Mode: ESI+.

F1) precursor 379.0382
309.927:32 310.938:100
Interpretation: Likely inorganic or metal-containing ion. A better scan would help confirm this. Retention time: 9.4 min. Collision energy 35.

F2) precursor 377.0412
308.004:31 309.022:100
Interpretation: Likely inorganic or metal-containing ion. A better scan would help confirm this. Retention time: 9.5 min. Collision energy 35.

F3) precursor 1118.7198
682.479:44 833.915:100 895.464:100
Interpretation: The ion is C60H96N9O11+. Another ion of the same compound would help confirm this. Much of the strong signal is not assigned to this ion. Retention time: 9.6 min. Collision energy 35.

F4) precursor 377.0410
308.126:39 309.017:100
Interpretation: Likely inorganic or metal-containing ion. A better scan would help confirm this. Retention time: 9.6 min. Collision energy 35.

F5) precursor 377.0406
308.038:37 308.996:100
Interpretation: Likely inorganic or metal-containing ion. A better scan would help confirm this. Retention time: 9.6 min. Collision energy 35.

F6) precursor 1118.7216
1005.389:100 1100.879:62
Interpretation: Tentative composition C60H96N9O11+. Another ion of the same compound would help confirm this. Much of the strong signal is not assigned to this ion. Retention time: 9.6 min. Collision energy 35.

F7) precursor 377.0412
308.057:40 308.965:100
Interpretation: Likely inorganic or metal-containing ion. A better scan would help confirm this. Retention time: 9.7 min. Collision energy 35.

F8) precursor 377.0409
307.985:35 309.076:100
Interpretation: Likely inorganic or metal-containing ion. A better scan would help confirm this. Retention time: 9.7 min. Collision energy 35.

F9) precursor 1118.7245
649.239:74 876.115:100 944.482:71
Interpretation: Tentative composition C60H96N9O11+. Another ion of the same compound would help confirm this. Much of the strong signal is not assigned to this ion. Retention time: 9.7 min. Collision energy 35.

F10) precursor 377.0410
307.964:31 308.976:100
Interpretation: Likely inorganic or metal-containing ion. A better scan would help confirm this. Retention time: 9.7 min. Collision energy 35.

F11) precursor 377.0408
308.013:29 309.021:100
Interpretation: Likely inorganic or metal-containing ion. A better scan would help confirm this. Retention time: 9.8 min. Collision energy 35.

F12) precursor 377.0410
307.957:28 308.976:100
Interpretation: Likely inorganic or metal-containing ion. A better scan would help confirm this. Retention time: 9.8 min. Collision energy 35.

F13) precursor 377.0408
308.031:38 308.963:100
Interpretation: Likely inorganic or metal-containing ion. A better scan would help confirm this. Retention time: 9.8 min. Collision energy 35.

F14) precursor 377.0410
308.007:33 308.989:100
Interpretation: Likely inorganic or metal-containing ion. A better scan would help confirm this. Retention time: 9.9 min. Collision energy 35.

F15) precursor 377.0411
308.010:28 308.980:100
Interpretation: Likely inorganic or metal-containing ion. A better scan would help confirm this. Retention time: 9.9 min. Collision energy 35.

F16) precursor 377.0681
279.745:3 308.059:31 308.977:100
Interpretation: Likely inorganic or metal-containing ion. A better scan would help confirm this. Retention time: 10.1 min. Collision energy 35.

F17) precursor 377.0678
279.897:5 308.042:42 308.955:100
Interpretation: Likely inorganic or metal-containing ion. A better scan would help confirm this. Retention time: 10.1 min. Collision energy 35.

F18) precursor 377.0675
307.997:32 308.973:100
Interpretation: Likely inorganic or metal-containing ion. A better scan would help confirm this. The spectrum may be mixed. Retention time: 10.2 min. Collision energy 35.

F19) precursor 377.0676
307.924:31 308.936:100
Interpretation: Likely inorganic or metal-containing ion. A better scan would help confirm this. The spectrum may be mixed. Retention time: 10.2 min. Collision energy 35.

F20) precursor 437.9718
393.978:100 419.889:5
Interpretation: Likely inorganic or metal-containing ion. A better scan would help confirm this. Retention time: 10.3 min. Collision energy 35.

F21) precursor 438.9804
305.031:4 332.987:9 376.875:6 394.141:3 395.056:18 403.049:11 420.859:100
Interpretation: Likely inorganic or metal-containing ion. Retention time: 10.3 min. Collision energy 35.

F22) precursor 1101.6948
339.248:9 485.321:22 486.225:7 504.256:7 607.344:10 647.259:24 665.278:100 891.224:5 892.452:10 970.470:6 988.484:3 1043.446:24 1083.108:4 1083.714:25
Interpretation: [M+H]+ of C60H92N8O11; a weak lead is Aureobasidin A, CCC(C)C1NC(=O)C2CCCN2C(=O)C(Cc2ccccc2)N(C)C(=O)C(Cc2ccccc2)NC(=O)C(C(C)C)N(C)C(=O)C(C(C)CC)OC(=O)C(C(C)(C)O)N(C)C(=O)C(CC(C)C)NC(=O)C(C(C)C)N(C)C1=O or something close to it. Retention time: 10.4 min. Collision energy 35.
Possible structures for C60H92N8O11 [M+H]+ (probability): Aureobasidin A, CCC(C)C1NC(=O)C2CCCN2C(=O)C(Cc2ccccc2)N(C)C(=O)C(Cc2ccccc2)NC(=O)C(C(C)C)N(C)C(=O)C(C(C)CC)OC(=O)C(C(C)(C)O)N(C)C(=O)C(CC(C)C)NC(=O)C(C(C)C)N(C)C1=O 0.56 | other 0.44
Fragment ions: 665.278: C34H41N4O10+

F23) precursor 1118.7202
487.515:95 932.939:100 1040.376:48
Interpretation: Tentative composition C60H96N9O11+. Another ion of the same compound would help confirm this. Much of the strong signal is not assigned to this ion. Retention time: 10.9 min. Collision energy 35.

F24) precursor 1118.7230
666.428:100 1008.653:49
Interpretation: [M+NH4]+ of C60H92N8O11; a weak lead is Aureobasidin A, CCC(C)C1NC(=O)C2CCCN2C(=O)C(Cc2ccccc2)N(C)C(=O)C(Cc2ccccc2)NC(=O)C(C(C)C)N(C)C(=O)C(C(C)CC)OC(=O)C(C(C)(C)O)N(C)C(=O)C(CC(C)C)NC(=O)C(C(C)C)N(C)C1=O or something close to it. Another ion of the same compound would help confirm this. Retention time: 10.9 min. Collision energy 35.

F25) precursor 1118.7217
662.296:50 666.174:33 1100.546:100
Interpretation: Tentative composition C60H96N9O11+. Another ion of the same compound would help confirm this. Much of the strong signal is not assigned to this ion. Retention time: 11.0 min. Collision energy 35.

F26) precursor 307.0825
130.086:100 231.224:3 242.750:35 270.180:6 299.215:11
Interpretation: Likely multiply charged ion. Another ion of the same compound would help confirm this. Retention time: 11.2 min. Collision energy 35.

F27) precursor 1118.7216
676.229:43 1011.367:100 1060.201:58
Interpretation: Tentative composition C60H96N9O11+. Another ion of the same compound would help confirm this. Much of the strong signal is not assigned to this ion. Retention time: 11.2 min. Collision energy 35.

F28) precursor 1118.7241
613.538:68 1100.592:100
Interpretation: Tentative composition C60H96N9O11+. Another ion of the same compound would help confirm this. Much of the strong signal is not assigned to this ion. Retention time: 11.3 min. Collision energy 35.

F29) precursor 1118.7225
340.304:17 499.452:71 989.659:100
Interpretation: Tentative composition C60H96N9O11+. Another ion of the same compound would help confirm this. Retention time: 11.3 min. Collision energy 35.
Fragment ions: 340.304: C18H38N5O+

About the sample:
Source given for the study: Brassica oleracea var. capitata
MS platform: LTQ-FT (Thermo Fisher Scientific)
Sample: cultivar: Satsuki Jouou; tissue: leaf; organism: Brassica oleracea var. capitata
Title: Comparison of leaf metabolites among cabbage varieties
